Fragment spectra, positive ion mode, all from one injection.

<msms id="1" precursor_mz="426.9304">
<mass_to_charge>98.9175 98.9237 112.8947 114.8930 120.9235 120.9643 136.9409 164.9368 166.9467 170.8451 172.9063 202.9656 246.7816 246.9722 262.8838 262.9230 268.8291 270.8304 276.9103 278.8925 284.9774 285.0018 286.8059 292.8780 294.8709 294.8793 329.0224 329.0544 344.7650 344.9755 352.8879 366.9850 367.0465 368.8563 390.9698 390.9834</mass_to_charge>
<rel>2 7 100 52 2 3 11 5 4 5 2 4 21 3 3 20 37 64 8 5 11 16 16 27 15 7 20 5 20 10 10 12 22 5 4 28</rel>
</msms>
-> Likely inorganic or metal-containing ion. Retention 0.4 min.

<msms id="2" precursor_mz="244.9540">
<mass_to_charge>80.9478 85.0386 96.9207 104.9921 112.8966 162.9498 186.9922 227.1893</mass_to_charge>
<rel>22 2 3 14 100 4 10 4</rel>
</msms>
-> Likely inorganic or metal-containing ion. Retention 0.4 min.

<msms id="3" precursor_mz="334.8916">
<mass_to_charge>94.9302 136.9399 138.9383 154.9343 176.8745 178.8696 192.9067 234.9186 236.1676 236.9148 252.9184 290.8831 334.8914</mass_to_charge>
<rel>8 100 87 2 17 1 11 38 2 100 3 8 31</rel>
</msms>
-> Likely inorganic or metal-containing ion. Retention 0.5 min.

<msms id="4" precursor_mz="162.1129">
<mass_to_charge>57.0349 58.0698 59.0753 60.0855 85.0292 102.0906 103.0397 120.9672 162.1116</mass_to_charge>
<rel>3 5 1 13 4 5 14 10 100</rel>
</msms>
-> Composition C7H16NO3+; not identified further. Retention 0.4 min.

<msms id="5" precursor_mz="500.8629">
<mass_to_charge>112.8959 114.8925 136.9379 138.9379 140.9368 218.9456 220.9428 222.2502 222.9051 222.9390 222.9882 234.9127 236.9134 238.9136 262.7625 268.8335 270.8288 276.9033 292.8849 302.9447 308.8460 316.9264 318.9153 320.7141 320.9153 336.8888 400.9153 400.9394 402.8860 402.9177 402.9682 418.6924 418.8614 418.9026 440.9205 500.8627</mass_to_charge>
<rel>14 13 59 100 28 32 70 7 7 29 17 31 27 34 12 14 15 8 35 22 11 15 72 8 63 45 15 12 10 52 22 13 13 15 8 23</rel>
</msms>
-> Likely inorganic or metal-containing ion. Retention 0.4 min.

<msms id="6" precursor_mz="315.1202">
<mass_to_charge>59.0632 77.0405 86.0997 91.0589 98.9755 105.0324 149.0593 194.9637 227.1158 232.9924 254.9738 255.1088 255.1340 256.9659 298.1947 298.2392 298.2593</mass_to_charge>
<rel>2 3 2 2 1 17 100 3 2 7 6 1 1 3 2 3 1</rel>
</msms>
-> Tentatively Diethylene glycol dibenzoate, O=C(OCCOCCOC(=O)c1ccccc1)c1ccccc1 (C18H18O5, [M+H]+). A better scan would help confirm this. Retention 0.7 min.
Structure candidates for C18H18O5 [M+H]+, most likely first: 59% Diethylene glycol dibenzoate, O=C(OCCOCCOC(=O)c1ccccc1)c1ccccc1; 41% other
Fragment ions: 149.0593: C9H9O2+

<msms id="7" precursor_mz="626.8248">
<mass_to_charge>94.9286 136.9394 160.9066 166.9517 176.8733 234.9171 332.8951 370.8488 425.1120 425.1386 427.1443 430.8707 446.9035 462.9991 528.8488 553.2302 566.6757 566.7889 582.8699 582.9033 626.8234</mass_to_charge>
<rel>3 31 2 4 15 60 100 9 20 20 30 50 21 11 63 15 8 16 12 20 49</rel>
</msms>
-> Likely inorganic or metal-containing ion. Retention 0.5 min.

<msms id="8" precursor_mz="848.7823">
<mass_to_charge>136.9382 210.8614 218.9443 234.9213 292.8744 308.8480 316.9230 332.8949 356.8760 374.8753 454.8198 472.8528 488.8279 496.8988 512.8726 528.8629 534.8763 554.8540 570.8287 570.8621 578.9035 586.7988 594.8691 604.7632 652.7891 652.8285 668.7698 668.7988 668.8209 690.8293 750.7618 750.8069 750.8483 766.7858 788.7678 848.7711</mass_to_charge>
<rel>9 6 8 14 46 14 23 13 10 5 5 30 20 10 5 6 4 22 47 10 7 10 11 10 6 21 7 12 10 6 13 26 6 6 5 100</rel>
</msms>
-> Precursor loses C2H4O2 to 788.7678, H3PO4 to 750.8069. No confident formula. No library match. Retention 0.5 min.

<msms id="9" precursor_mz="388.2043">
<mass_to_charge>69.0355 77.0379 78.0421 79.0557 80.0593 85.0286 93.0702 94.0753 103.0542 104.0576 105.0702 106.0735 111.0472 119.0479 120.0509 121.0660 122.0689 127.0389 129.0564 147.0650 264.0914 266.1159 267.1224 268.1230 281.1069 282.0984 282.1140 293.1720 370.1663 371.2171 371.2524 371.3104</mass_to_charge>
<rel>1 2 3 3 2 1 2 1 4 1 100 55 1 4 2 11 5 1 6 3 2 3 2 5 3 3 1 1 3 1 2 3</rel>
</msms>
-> Small ions: 121.0660 C8H9O+, 105.0702 C8H9+. No confident formula. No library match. Retention 0.6 min.

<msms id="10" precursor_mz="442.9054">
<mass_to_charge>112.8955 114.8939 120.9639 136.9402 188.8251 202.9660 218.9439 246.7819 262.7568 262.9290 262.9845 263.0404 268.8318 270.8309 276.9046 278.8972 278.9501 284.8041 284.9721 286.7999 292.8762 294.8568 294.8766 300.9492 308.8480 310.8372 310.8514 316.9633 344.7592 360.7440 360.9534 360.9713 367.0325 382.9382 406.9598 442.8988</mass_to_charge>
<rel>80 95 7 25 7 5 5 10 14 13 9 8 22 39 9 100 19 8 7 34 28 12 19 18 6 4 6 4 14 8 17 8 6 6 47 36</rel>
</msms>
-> Likely inorganic or metal-containing ion. Retention 0.4 min.

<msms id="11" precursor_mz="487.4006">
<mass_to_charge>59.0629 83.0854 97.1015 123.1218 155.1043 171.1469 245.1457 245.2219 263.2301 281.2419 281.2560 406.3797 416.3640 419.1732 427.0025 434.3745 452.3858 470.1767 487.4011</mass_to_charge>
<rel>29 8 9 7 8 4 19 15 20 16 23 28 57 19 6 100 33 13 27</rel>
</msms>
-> Best ion formula, uncertain: C28H55O6+. A better scan would help confirm this. Retention 1.2 min.
Fragment ions: 487.4011: C28H55O6+ precursor; 434.3745: C28H50O3+•; 416.3640: C28H48O2+•; 97.1015: C7H13+; 83.0854: C6H11+

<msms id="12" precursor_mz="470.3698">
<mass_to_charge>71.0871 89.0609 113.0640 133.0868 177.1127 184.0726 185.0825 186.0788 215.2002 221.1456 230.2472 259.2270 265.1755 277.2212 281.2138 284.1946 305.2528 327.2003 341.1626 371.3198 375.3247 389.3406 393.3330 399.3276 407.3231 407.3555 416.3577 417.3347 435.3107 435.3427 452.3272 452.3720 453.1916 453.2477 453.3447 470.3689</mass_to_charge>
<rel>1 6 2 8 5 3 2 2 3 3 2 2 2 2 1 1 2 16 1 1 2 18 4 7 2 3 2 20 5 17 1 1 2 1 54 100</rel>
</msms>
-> Best ion formula, uncertain: C23H52NO8+. A better scan would help confirm this. Retention 1.0 min.
Structure candidates for C23H48O8 [M+NH4]+, most likely first: 28% CCCCCCCCCOCCOCCOCCOCCOCCOCCOCCO; 72% other
Fragment ions: 470.3689: C23H52NO8+ precursor; 453.3447: C23H49O8+ loss of NH3; 327.2003: C14H31O8+; 230.2472: C14H32NO+; 215.2002: C13H27O2+; 177.1127: C8H17O4+; 133.0868: C6H13O3+; 89.0609: C4H9O2+

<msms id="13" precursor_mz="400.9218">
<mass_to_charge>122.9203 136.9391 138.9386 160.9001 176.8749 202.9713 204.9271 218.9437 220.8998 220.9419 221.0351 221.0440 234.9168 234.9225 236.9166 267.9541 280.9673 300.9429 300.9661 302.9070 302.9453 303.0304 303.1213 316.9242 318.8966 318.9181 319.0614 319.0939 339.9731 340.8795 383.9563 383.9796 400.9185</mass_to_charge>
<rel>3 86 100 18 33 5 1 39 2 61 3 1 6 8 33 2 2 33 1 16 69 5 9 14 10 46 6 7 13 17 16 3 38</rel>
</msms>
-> Likely inorganic or metal-containing ion. Retention 0.5 min.

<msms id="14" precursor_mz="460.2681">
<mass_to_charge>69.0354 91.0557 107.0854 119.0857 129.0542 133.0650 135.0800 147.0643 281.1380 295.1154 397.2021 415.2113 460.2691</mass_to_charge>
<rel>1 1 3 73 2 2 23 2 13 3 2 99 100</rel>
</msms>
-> Best ion formula, uncertain: C26H38NO6+. Retention 0.8 min.
Fragment ions: 460.2691: C26H38NO6+ precursor; 415.2113: C24H31O6+ loss of C2H7N; 281.1380: C15H21O5+; 135.0800: C9H11O+; 119.0857: C9H11+

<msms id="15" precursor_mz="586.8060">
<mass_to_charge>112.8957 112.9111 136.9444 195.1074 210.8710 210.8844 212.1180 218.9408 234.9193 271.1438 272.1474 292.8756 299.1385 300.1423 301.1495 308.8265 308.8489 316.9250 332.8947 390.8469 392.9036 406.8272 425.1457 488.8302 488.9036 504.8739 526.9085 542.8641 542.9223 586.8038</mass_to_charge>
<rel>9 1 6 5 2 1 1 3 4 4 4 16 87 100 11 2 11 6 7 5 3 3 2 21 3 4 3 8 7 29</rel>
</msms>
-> Likely inorganic or metal-containing ion. Retention 0.5 min.

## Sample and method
Organism: Homo sapiens
Method: positive mode QTOF
Material: fasted plasma
Clinical group: healthy control
Title: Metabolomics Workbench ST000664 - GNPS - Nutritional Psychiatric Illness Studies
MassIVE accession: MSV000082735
